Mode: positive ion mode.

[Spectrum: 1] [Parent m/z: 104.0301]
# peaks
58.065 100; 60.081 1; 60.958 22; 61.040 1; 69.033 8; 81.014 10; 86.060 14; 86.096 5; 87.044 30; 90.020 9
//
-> No confident formula. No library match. RT = 5.2 min

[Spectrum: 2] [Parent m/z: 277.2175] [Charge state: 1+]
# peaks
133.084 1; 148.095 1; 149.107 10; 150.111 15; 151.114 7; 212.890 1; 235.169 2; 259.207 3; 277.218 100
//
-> Losses from the precursor: H2O to 259.207. No confident formula. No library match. RT = 6.9 min

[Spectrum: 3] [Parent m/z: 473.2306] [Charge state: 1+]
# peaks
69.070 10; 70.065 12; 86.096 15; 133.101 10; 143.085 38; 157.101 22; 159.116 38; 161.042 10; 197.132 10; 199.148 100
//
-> By mass alone: 159.116 C12H15+, 157.101 C12H13+, 143.085 C11H11+, 86.096 C5H12N+, 70.065 C4H8N+. Candidate ion formulas, none certain: C22H37N2O7S+ 0.64. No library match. RT = 4.8 min

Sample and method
Organism or sample type: Nicotiana benthamiana
Instrument: Q Exactive
Preparation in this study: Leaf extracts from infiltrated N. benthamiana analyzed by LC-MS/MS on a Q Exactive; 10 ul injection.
Sample metadata: treatment: no labeled substrate; genotype: expressing PmOMT4; material: leaf
Data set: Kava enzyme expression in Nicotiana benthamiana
